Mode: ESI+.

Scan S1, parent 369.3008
{69.071, 25} C5H9+
{81.070, 27} C6H9+
{83.086, 29} C6H11+
{95.086, 34} C7H11+
{97.102, 24} C7H13+
{109.102, 26} C8H13+
{121.101, 25}
{135.117, 21} C10H15+
{277.253, 27} C19H33O+ loss of C3H8O3
{305.248, 100} C20H33O2+ loss of C2H8O2
Interpretation: C22H41O4+; most likely C22H40O4 as [M+H]+. No structure assigned. Likely class: Fatty Acyls. Estimated probability 0.82. Elutes at 692 s.
Structure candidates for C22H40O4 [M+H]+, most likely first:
- 0.47 dimethyl (E)-icos-10-enedioate, COC(=O)CCCCCCCCC=CCCCCCCCCC(=O)OC
- 0.53 not listed

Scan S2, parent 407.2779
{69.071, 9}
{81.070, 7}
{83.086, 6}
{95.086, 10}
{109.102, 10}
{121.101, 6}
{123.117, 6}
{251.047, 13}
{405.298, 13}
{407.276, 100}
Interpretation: Low-mass fragments fit 123.117 C9H15+, 109.102 C8H13+, 95.086 C7H11+, 83.086 C6H11+, 81.070 C6H9+, 69.071 C5H9+. No formula scored well. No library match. Elutes at 692 s.

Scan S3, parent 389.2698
{57.071, 10} C4H9+
{69.071, 15} C5H9+
{71.086, 12} C5H11+
{81.070, 7} C6H9+
{95.086, 8} C7H11+
{109.102, 7} C8H13+
{149.023, 100} C8H5O3+
{150.027, 8}
{167.034, 17} C8H7O4+
{251.047, 52}
Interpretation: Best ion formula, uncertain: C24H37O4+. Estimated probability 0.78. Elutes at 694 s.
Structure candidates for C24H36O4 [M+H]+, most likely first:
- 0.09 2-[(E)-hexadec-7-enoxy]carbonylbenzoic acid, CCCCCCCCC=CCCCCCCOC(=O)c1ccccc1C(=O)O
- 0.09 2-O-(2-cyclohexylethyl) 1-O-octyl benzene-1,2-dicarboxylate, CCCCCCCCOC(=O)c1ccccc1C(=O)OCCC1CCCCC1
- 0.09 2-[(E)-hexadec-9-enoxy]carbonylbenzoic acid, CCCCCCC=CCCCCCCCCOC(=O)c1ccccc1C(=O)O
- 0.07 CCCCC(CC)COC(=O)c1ccccc1C(=O)OCCC1CCCCC1
- 0.06 2-[(E)-hexadec-13-enoxy]carbonylbenzoic acid, CCC=CCCCCCCCCCCCCOC(=O)c1ccccc1C(=O)O
- 0.60 not listed

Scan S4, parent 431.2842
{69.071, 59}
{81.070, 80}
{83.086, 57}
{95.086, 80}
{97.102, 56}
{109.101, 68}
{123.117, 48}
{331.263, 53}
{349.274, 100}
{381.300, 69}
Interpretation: Low-mass fragments fit 123.117 C9H15+, 109.101 C8H13+, 97.102 C7H13+, 95.086 C7H11+, 83.086 C6H11+, 81.070 C6H9+, 69.071 C5H9+. Candidate ion formulas, none certain: C23H43O5S+, score 0.31. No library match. Elutes at 694 s.

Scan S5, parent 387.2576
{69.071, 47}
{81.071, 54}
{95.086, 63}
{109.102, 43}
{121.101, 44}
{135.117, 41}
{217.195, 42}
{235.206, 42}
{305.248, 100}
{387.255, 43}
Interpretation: Low-mass fragments fit 135.117 C10H15+, 109.102 C8H13+, 95.086 C7H11+, 81.071 C6H9+, 69.071 C5H9+. Candidate ion formulas, none certain: C21H39O4S+, score 0.44. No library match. Elutes at 695 s.

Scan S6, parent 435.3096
{69.071, 8} C5H9+
{81.070, 10} C6H9+
{83.086, 7} C6H11+
{95.086, 10} C7H11+
{107.086, 6} C8H11+
{109.102, 11} C8H13+
{121.101, 7}
{229.144, 21} C12H21O4+
{243.159, 13} C13H23O4+ loss of C11H21NaO
{435.309, 100} C24H44NaO5+ precursor
Interpretation: C24H44NaO5+; most likely C24H44O5 as [M+Na]+. No structure assigned. This ion alone may not settle the call. Estimated probability 0.90. Elutes at 695 s.

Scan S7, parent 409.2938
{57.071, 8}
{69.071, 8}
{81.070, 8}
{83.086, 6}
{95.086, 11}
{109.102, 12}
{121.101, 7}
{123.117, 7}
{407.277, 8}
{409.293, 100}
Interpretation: Low-mass fragments fit 123.117 C9H15+, 109.102 C8H13+, 95.086 C7H11+, 83.086 C6H11+, 81.070 C6H9+, 69.071 C5H9+, 57.071 C4H9+. No formula scored well. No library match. Elutes at 696 s.

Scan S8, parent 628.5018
{87.045, 8} C4H7O2+
{89.060, 100} C4H9O2+
{90.064, 4}
{95.086, 4} C7H11+
{133.086, 77} C6H13O3+
{134.089, 5}
{177.112, 26} C8H17O4+
{415.254, 36} C18H39O10+
{416.257, 6}
Interpretation: [M+NH4]+ of C32H66O10; a weak lead is CCCCCCCCCCCCCCOCCOCCOCCOCCOCCOCCOCCOCCOCCO or something close to it. Likely class: Organooxygen compounds. Estimated probability 0.63. Elutes at 696 s.
Structure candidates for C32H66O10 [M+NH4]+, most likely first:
- 0.63 CCCCCCCCCCCCCCOCCOCCOCCOCCOCCOCCOCCOCCOCCO
- 0.37 not listed

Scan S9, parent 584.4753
{87.045, 5} C4H7O2+
{89.060, 100} C4H9O2+
{90.064, 4}
{133.086, 74} C6H13O3+
{177.112, 27} C8H17O4+
{371.228, 54} C16H35O9+
{372.231, 9}
Interpretation: [M+NH4]+ of C30H62O9; a weak lead is CCCCCCCCCCCCCCOCCOCCOCCOCCOCCOCCOCCOCCO or something close to it. Likely class: Organooxygen compounds. Estimated probability 0.58. Elutes at 697 s.
Structure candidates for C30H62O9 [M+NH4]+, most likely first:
- 0.58 CCCCCCCCCCCCCCOCCOCCOCCOCCOCCOCCOCCOCCO
- 0.42 not listed

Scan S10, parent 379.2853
{81.070, 28} C6H9+
{89.060, 21}
{95.086, 43} C7H11+
{109.102, 38} C8H13+
{121.101, 24}
{195.123, 21}
{263.200, 29} C17H27O2+ loss of C6H12O2
{319.263, 41} C21H35O2+ loss of C2H4O2
{347.258, 100} C22H35O3+ loss of CH4O
{348.261, 24}
Interpretation: C23H39O4+; most likely C23H38O4 as [M+H]+. No structure assigned. Estimated probability 0.88. Elutes at 697 s.

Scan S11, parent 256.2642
{57.071, 3} C4H9+ loss of C12H25NO
{71.086, 2} C5H11+ loss of C11H23NO
{88.076, 4} C4H10NO+ loss of C12H24
{89.060, 4}
{95.086, 3} C7H11+ loss of C9H23NO
{133.086, 3}
{172.206, 6} C11H26N+ loss of C5H8O
{186.222, 3} C12H28N+ loss of C4H6O
{239.149, 4}
{256.264, 100} C16H34NO+ precursor
Interpretation: C16H34NO+; most likely C16H33NO as [M+H]+. No structure assigned. Estimated probability 0.76. Elutes at 697 s.

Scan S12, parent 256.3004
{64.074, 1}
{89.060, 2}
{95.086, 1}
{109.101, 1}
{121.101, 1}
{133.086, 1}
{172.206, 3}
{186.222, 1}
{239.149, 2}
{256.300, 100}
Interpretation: Ion formula C17H38N+; adduct and structure open. Elutes at 698 s.

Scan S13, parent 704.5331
{60.045, 33} C2H6NO+
{81.071, 13} C6H9+
{95.086, 15} C7H11+
{254.284, 10} C17H36N+
{266.284, 20} C18H36N+
{284.295, 100} C18H38NO+
{285.298, 16}
{326.305, 10} C20H40NO2+
{460.327, 69} C24H46NO7+
{461.331, 16}
Interpretation: [M+H]+ of C38H73NO10; a weak lead is Alpha-Galactouronosylceramide II, CCCCCCCCCCCCCCCC(O)C(COC1OC(C(=O)O)C(O)C(O)C1O)NC(=O)C(O)CCCCCCCCCCCC or something close to it. Estimated probability 0.55. Elutes at 699 s.
Structure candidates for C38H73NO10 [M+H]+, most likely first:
- 0.55 Alpha-Galactouronosylceramide II, CCCCCCCCCCCCCCCC(O)C(COC1OC(C(=O)O)C(O)C(O)C1O)NC(=O)C(O)CCCCCCCCCCCC
- 0.45 not listed

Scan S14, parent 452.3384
{89.060, 76}
{133.086, 61}
{177.112, 10}
{195.123, 5} C8H19O5+
{198.149, 6} C11H20NO2+
{239.149, 100}
{240.152, 9}
{308.258, 7} C19H34NO2+ loss of C7H12O3
{392.316, 11} C24H42NO3+ loss of C2H4O2
{452.338, 9} C26H46NO5+ precursor
Interpretation: Best ion formula, uncertain: C26H46NO5+. A better scan would help confirm this. Estimated probability 0.80. Elutes at 699 s.

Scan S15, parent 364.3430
{81.071, 15} C6H9+
{89.060, 56}
{95.086, 14} C7H11+
{109.102, 13} C8H13+
{121.101, 12}
{123.117, 8} C9H15+
{133.086, 11}
{135.117, 9} C10H15+
{151.097, 100} C6H15O4+
{333.279, 17}
Interpretation: C20H46NO4+; most likely C20H42O4 as [M+NH4]+. No structure assigned. Estimated probability 0.70. Elutes at 700 s.
Structure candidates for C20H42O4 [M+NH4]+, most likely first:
- 0.44 2-[2-(2-tetradecoxyethoxy)ethoxy]ethanol, CCCCCCCCCCCCCCOCCOCCOCCO
- 0.06 2-[2-(2-tetradecan-2-yloxyethoxy)ethoxy]ethanol, CCCCCCCCCCCCC(C)OCCOCCOCCO
- 0.50 not listed

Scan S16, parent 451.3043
{89.060, 71}
{133.086, 58}
{151.097, 5} C6H15O4+
{177.112, 9}
{184.133, 5}
{195.123, 5} C8H19O5+
{239.149, 100} C10H23O6+
{392.316, 15}
{434.326, 6}
{451.302, 42} C24H44NaO6+ precursor
Interpretation: C24H44NaO6+; most likely C24H44O6 as [M+Na]+. No structure assigned. This ion alone may not settle the call. Estimated probability 0.89. Elutes at 701 s.

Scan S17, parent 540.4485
{57.071, 12} C4H9+
{71.086, 10} C5H11+
{81.071, 12} C6H9+
{89.060, 100}
{95.086, 17} C7H11+
{109.102, 11} C8H13+
{133.086, 71}
{177.112, 20}
{239.237, 9} C16H31O+
{327.201, 63} C14H31O8+
Interpretation: [M+NH4]+ of C28H58O8; a weak lead is CCCCCCCCCCCCCCOCCOCCOCCOCCOCCOCCOCCO or something close to it. Likely class: Organooxygen compounds. Estimated probability 0.54. Elutes at 703 s.
Structure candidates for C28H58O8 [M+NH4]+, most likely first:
- 0.54 CCCCCCCCCCCCCCOCCOCCOCCOCCOCCOCCOCCO
- 0.46 not listed

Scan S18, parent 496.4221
{57.071, 8} C4H9+
{69.071, 7} C5H9+
{89.060, 93}
{95.086, 10} C7H11+
{97.102, 7} C7H13+
{109.102, 8} C8H13+
{133.086, 74}
{177.112, 23}
{283.175, 100} C12H27O7+
{284.179, 12}
Interpretation: C26H58NO7+; most likely C26H54O7 as [M+NH4]+. No structure assigned. Estimated probability 0.88. Elutes at 703 s.
Structure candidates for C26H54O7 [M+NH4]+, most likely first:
- 0.30 3,6,9,12,15,18-Hexaoxadotriacontan-1-ol, CCCCCCCCCCCCCCOCCOCCOCCOCCOCCOCCO
- 0.07 CCCCCCCCCCCCC(C)OCCOCCOCCOCCOCCOCCO (in silico)
- 0.63 not listed

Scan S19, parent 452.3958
{89.060, 74}
{95.086, 8} C7H11+
{109.101, 6} C8H13+
{121.101, 5}
{133.086, 61}
{151.096, 5} C6H15O4+
{177.112, 9}
{195.123, 6} C8H19O5+
{239.149, 100} C10H23O6+
{240.153, 8}
Interpretation: Likely CCCCCCCCCCCCCCOCCOCCOCCOCCOCCO or a close isomer (C24H50O6, [M+NH4]+). Likely class: Organooxygen compounds. Estimated probability 0.72. Elutes at 704 s.
Structure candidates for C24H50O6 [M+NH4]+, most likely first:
- 0.72 CCCCCCCCCCCCCCOCCOCCOCCOCCOCCO
- 0.28 not listed

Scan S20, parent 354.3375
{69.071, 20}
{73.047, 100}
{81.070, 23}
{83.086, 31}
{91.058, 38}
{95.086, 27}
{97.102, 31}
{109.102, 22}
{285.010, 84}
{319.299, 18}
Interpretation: Best ion formula, uncertain: C22H44NO2+. Some main peaks are unassigned, so the spectrum may be mixed. Elutes at 704 s.

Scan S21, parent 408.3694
{57.071, 7} C4H9+
{71.086, 7} C5H11+
{89.060, 63}
{95.086, 10} C7H11+
{109.102, 10} C8H13+
{123.117, 7} C9H15+
{133.086, 39}
{177.112, 9}
{195.123, 100} C8H19O5+
{196.126, 10}
Interpretation: [M+NH4]+ of C22H46O5; a weak lead is 2-[2-[2-(2-tetradecoxyethoxy)ethoxy]ethoxy]ethanol, CCCCCCCCCCCCCCOCCOCCOCCOCCO or something close to it. A better scan would help confirm this. Estimated probability 0.59. Elutes at 704 s.
Structure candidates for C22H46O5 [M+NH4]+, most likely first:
- 0.59 2-[2-[2-(2-tetradecoxyethoxy)ethoxy]ethoxy]ethanol, CCCCCCCCCCCCCCOCCOCCOCCOCCO
- 0.41 not listed

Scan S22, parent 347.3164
{57.071, 29} C4H9+
{71.086, 27} C5H11+
{81.071, 18} C6H9+
{85.102, 17} C6H13+
{89.060, 100}
{95.086, 17} C7H11+
{109.102, 15} C8H13+
{133.086, 17}
{135.117, 13} C10H15+
{151.097, 43} C6H15O4+ loss of C14H28
Interpretation: [M+H]+ of C20H42O4; a weak lead is 2-[2-(2-tetradecoxyethoxy)ethoxy]ethanol, CCCCCCCCCCCCCCOCCOCCOCCO or something close to it. Likely class: Organooxygen compounds. Estimated probability 0.63. Elutes at 709 s.
Structure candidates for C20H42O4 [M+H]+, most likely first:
- 0.63 2-[2-(2-tetradecoxyethoxy)ethoxy]ethanol, CCCCCCCCCCCCCCOCCOCCOCCO
- 0.37 not listed

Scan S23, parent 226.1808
{81.071, 43} C6H9+ loss of C7H15NO2
{83.086, 22} C6H11+ loss of C7H13NO2
{90.977, 100}
{95.086, 57} C7H11+ loss of C6H13NO2
{107.086, 28} C8H11+ loss of C5H13NO2
{109.102, 26} C8H13+ loss of C5H11NO2
{163.148, 23} C12H19+ loss of CH5NO2
{173.133, 46} C13H17+ loss of 2 H2O + NH3
{175.148, 21}
{226.180, 53} C13H24NO2+ precursor
Interpretation: Ion formula C13H24NO2+; adduct and structure open. Estimated probability 1.00. Elutes at 709 s.

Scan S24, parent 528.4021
{57.071, 41} C4H9+
{69.071, 47} C5H9+
{81.071, 74} C6H9+
{83.086, 50} C6H11+
{95.086, 100} C7H11+
{109.102, 78} C8H13+
{121.101, 52}
{135.117, 43} C10H15+
{277.216, 62} C18H29O2+
{309.243, 49} C19H33O3+
Interpretation: Best ion formula, uncertain: C28H54N3O6+. Estimated probability 0.56. Elutes at 712 s.

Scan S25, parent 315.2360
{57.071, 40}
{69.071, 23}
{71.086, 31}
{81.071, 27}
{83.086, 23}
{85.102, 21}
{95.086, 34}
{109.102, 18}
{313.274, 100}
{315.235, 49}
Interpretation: Low-mass fragments fit 109.102 C8H13+, 95.086 C7H11+, 85.102 C6H13+, 83.086 C6H11+, 81.071 C6H9+, 71.086 C5H11+, 69.071 C5H9+, 57.071 C4H9+. No formula scored well. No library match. Elutes at 712 s.

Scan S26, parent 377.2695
{57.071, 19} C4H9+
{81.070, 8} C6H9+
{85.065, 19} C5H9O+
{95.086, 11} C7H11+
{109.102, 10} C8H13+
{135.117, 7} C10H15+
{261.185, 100} C17H25O2+ loss of C6H12O2
{262.188, 18}
{345.242, 10} C22H33O3+ loss of CH4O
{377.269, 20} C23H37O4+ precursor
Interpretation: C23H37O4+; most likely C23H36O4 as [M+H]+. No structure assigned. Estimated probability 0.84. Elutes at 714 s.

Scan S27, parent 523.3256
{81.071, 9} C6H9+
{95.086, 15} C7H11+
{109.102, 11} C8H13+
{211.094, 11} C9H16NaO4+
{365.266, 13} C20H38NaO4+ loss of C7H10O4
{403.282, 10} C23H40NaO4+ loss of C4H8O4
{463.303, 51} C25H44NaO6+ loss of C2H4O2
{464.307, 13}
{521.345, 17}
{523.324, 100} C27H48NaO8+ precursor
Interpretation: C27H48NaO8+; most likely C27H48O8 as [M+Na]+. No structure assigned. A better scan would help confirm this. Estimated probability 0.85. Elutes at 714 s.
Structure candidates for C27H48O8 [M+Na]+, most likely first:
- 0.30 2,3-diacetyloxypropyl 12-acetyloxyoctadecanoate, CCCCCCC(CCCCCCCCCCC(=O)OCC(COC(C)=O)OC(C)=O)OC(C)=O
- 0.06 1,3-diacetyloxypropan-2-yl 12-acetyloxyoctadecanoate, CCCCCCC(CCCCCCCCCCC(=O)OC(COC(C)=O)COC(C)=O)OC(C)=O
- 0.05 CCCCCCCC(CCCCCCCCCC(=O)OCC(COC(C)=O)OC(C)=O)OC(C)=O
- 0.03 2,3-diacetyloxypropyl 3-acetyloxyoctadecanoate, CCCCCCCCCCCCCCCC(CC(=O)OCC(COC(C)=O)OC(C)=O)OC(C)=O
- 0.56 not listed

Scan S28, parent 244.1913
{81.071, 31} C6H9+ loss of C7H17NO3
{83.086, 40} C6H11+ loss of C7H15NO3
{95.086, 23} C7H11+ loss of C6H15NO3
{97.102, 34} C7H13+ loss of C6H13NO3
{107.086, 20} C8H11+ loss of C5H15NO3
{121.101, 24}
{163.148, 58} C12H19+ loss of CH7NO3
{181.159, 43} C12H21O+ loss of CH5NO2
{198.222, 34}
{242.284, 100}
Interpretation: C13H26NO3+; most likely C13H22O3 as [M+NH4]+. No structure assigned. Estimated probability 0.83. Elutes at 714 s.

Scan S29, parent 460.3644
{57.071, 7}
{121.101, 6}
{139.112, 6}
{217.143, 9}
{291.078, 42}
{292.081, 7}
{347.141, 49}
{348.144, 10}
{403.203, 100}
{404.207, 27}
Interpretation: Best ion formula, uncertain: C25H50NO6+. Some main peaks are unassigned, so the spectrum may be mixed. Elutes at 714 s.

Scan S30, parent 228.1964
{67.055, 17} C5H7+ loss of C8H19NO2
{81.070, 28} C6H9+ loss of C7H17NO2
{83.086, 27} C6H11+ loss of C7H15NO2
{90.977, 100}
{95.086, 52} C7H11+ loss of C6H15NO2
{97.102, 29} C7H13+ loss of C6H13NO2
{109.102, 34} C8H13+ loss of C5H13NO2
{125.096, 22} C8H13O+ loss of C5H13NO
{175.148, 41} C13H19+ loss of 2 H2O + NH3
{193.159, 19} C13H21O+ loss of H2O + NH3
Interpretation: Ion formula C13H26NO2+; adduct and structure open. Estimated probability 0.99. Elutes at 715 s.

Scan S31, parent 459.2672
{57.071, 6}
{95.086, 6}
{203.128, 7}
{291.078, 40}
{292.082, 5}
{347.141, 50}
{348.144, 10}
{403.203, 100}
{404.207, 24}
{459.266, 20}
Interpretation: Neutral losses: C4H8 to 403.203. Candidate ion formulas, none certain: C27H40O4P+, score 0.62. Top candidate: [M+H]+ of C27H39O4P. Under C27H40O4P+: main product ions: 403.203 C23H32O4P+, 347.141 C19H24O4P+, 291.078 C15H16O4P+, 95.086 C7H11+, 57.071 C4H9+. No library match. Elutes at 715 s.

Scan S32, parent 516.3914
{81.071, 38} C6H9+
{83.086, 30} C6H11+
{95.086, 45} C7H11+
{123.081, 79} C8H11O+
{151.075, 29} C9H11O2+
{159.065, 72} C7H11O4+
{243.123, 56} C12H19O5+
{313.274, 91} C19H37O3+
{381.300, 30} C23H41O4+ loss of C5H13NO3
{481.353, 100} C28H49O6+ loss of H2O + NH3
Interpretation: Best ion formula, uncertain: C28H54NO7+. Elutes at 715 s.

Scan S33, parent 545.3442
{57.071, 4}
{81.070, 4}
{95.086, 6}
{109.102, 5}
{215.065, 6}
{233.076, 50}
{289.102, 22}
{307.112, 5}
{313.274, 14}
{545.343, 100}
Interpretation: Low-mass fragments fit 109.102 C8H13+, 95.086 C7H11+, 81.070 C6H9+, 57.071 C4H9+. No formula scored well. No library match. Elutes at 716 s.

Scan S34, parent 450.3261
{81.070, 31} C6H9+
{83.086, 36} C6H11+
{95.086, 38} C7H11+
{97.102, 29} C7H13+
{109.102, 34} C8H13+
{245.226, 65} C18H29+
{263.237, 100}
{295.263, 40} C19H35O2+ loss of C4H13NO3S
{401.272, 35} C22H41O4S+ loss of CH7NO
{450.326, 45} C23H48NO5S+ precursor
Interpretation: Best ion formula, uncertain: C23H48NO5S+. Estimated probability 0.73. Elutes at 716 s.

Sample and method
Listed for the study as a whole: Synechococcus, environmental samples
Acquired on: Q Exactive HF-X
Study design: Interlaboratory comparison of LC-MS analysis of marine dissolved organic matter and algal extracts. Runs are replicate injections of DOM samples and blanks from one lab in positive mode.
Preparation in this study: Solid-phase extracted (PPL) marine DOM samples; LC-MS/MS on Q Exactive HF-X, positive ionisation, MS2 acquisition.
Method: positive mode, MS2, Q Exactive HF-X
Title: DOM Interlab-LCMS 2021 - lab 18
Tags: DOM, Interlab LCMS
